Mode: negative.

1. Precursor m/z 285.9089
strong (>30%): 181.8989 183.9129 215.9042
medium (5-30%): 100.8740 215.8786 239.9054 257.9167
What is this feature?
Tentative composition C7H3Cl3NO5-. Another ion of the same compound would help confirm this. Retention 2.7 min. CE 40.

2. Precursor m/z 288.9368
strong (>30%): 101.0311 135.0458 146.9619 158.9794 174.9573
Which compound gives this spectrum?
Likely inorganic or metal-containing ion. Retention 2.8 min. CE 40.

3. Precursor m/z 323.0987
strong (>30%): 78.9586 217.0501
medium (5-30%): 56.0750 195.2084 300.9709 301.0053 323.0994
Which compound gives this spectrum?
Tentative composition C12H19O10-. This scan alone may not settle the call. Much of the strong signal is not assigned to this ion. Retention 2.7 min. CE 40.

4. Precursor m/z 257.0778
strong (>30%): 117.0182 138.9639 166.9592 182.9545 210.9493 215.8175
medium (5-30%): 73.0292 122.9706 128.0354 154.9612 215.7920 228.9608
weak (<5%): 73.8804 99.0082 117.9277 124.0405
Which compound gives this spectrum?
Likely inorganic or metal-containing ion. This scan alone may not settle the call. The spectrum may be mixed. Retention 2.7 min. CE 40.

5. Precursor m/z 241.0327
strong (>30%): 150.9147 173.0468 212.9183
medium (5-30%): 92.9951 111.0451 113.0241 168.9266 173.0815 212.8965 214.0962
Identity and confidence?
Likely inorganic or metal-containing ion. The spectrum may be mixed. Retention 2.7 min. CE 40.

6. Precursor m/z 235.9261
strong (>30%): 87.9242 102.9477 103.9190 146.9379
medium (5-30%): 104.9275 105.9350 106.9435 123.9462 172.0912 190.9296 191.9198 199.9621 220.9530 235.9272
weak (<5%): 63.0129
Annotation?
Likely inorganic or metal-containing ion. Retention 2.7 min. CE 40.

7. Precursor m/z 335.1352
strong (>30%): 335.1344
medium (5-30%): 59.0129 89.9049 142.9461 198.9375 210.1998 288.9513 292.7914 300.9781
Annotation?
Composition C14H23O9-; not identified further. This scan alone may not settle the call. Retention 2.8 min. CE 40.

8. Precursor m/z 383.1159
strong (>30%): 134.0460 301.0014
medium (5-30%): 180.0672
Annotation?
[M-H]- of C14H20N6O5S; best candidate, uncertain: S-adenosylhomocysteine, Nc1ncnc2c1ncn2C1OC(CSCCC(N)C(=O)O)C(O)C1O. Retention 2.7 min. CE 40.
Possible structures (probability): S-adenosylhomocysteine, Nc1ncnc2c1ncn2C1OC(CSCCC(N)C(=O)O)C(O)C1O as [M-H]-: 0.63; C[S+](CCC(N)C(=O)O)C1OC(n2cnc3c(N)ncnc32)C(O)C1O as [M-H]-: 0.06; Nc1ncnc2c1ncn2C1OC(CSC2CNC2)C(O)C1O as [M+HCOO]-: 0.04; other: 0.27

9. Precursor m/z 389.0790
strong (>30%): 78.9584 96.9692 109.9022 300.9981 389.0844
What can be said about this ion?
Likely inorganic or metal-containing ion. The spectrum may be mixed. Retention 2.8 min. CE 40.

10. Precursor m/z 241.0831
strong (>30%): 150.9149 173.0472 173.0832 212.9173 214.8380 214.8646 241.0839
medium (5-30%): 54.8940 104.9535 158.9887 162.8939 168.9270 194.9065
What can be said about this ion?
Likely inorganic or metal-containing ion. This scan alone may not settle the call. The spectrum may be mixed. Retention 2.7 min. CE 40.

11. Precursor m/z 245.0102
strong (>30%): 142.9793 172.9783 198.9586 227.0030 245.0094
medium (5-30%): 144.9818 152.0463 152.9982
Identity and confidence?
Tentative composition C7H10NaO6S-. Another ion of the same compound would help confirm this. Retention 2.7 min. CE 40.

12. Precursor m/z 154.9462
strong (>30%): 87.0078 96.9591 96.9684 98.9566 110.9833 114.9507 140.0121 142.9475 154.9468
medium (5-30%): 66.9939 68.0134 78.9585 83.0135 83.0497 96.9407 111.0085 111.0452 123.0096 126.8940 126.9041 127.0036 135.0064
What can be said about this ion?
Unassigned. The spectrum may be mixed. Retention 2.7 min. CE 40.

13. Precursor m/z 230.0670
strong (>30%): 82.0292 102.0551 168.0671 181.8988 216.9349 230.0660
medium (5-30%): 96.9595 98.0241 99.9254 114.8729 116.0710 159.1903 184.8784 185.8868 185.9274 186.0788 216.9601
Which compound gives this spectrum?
Tentative composition C9H12NO6-. This scan alone may not settle the call. Retention 2.8 min. CE 40.

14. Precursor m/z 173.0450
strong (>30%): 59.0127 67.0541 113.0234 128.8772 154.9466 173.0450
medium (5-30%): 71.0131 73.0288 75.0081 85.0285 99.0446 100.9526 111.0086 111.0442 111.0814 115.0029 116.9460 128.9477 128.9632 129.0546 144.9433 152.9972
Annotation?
Tentative composition C7H9O5-. The spectrum may be mixed. Retention 2.7 min. CE 40.
Fragment ions: 59.0127 C2H3O2-; 67.0541 C5H7-; 71.0131 C3H3O2-; 73.0288 C3H5O2-; 75.0081 C2H3O3-; 85.0285 C4H5O2-; 99.0446 C5H7O2-; 111.0086 C5H3O3-; 111.0442 C6H7O2-; 113.0234 C5H5O3-; 115.0029 C4H3O4-; 129.0546 C6H9O3-; 173.0450 C7H9O5- precursor

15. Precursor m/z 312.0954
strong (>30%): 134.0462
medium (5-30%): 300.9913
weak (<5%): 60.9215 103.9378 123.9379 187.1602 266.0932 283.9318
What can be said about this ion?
Tentative composition C11H14N5O6-. Retention 2.7 min. CE 40.
Fragment ions: 134.0462 C5H4N5-

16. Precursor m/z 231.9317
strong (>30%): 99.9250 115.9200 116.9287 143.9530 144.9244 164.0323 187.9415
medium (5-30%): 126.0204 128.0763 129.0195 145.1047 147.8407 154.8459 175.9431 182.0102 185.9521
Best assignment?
Likely inorganic or metal-containing ion. Retention 2.8 min. CE 40.

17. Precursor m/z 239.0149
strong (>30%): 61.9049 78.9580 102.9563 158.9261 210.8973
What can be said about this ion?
Likely inorganic or metal-containing ion. The spectrum may be mixed. Retention 2.7 min. CE 40.

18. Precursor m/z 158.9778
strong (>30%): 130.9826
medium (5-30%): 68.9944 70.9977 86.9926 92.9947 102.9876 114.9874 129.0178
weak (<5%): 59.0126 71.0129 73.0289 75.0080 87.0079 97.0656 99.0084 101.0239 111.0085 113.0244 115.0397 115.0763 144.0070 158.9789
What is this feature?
Probably not a sample metabolite as such: magnesium adduct ion, MgC3H3O6-. Retention 2.7 min. CE 40.

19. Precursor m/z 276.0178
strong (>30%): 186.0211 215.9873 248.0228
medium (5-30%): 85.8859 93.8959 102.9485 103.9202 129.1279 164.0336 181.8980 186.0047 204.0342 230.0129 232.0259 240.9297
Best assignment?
Neutral losses: CO2 to 232.0259. Retention 2.7 min. CE 40.

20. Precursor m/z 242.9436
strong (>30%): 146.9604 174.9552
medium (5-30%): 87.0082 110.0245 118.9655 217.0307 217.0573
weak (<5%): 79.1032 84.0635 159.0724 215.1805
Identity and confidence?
No annotation. Retention 2.7 min. CE 40.

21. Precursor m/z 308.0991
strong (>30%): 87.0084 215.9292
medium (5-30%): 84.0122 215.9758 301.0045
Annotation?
Tentative composition C11H18NO9-. Much of the strong signal is not assigned to this ion. The spectrum may be mixed. Retention 2.8 min. CE 40.

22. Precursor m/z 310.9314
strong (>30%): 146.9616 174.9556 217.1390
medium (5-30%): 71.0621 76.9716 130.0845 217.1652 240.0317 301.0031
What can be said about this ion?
Likely inorganic or metal-containing ion. This scan alone may not settle the call. Retention 2.7 min. CE 40.

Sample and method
Organism or sample type: Triticum aestivum
Mass spectrometer: Thermo Q Exactive HF-X Orbitrap
Strain: Zhengmai 7698
Method: negative polarity, C18
Extract: 80% methanol
Material: grain
This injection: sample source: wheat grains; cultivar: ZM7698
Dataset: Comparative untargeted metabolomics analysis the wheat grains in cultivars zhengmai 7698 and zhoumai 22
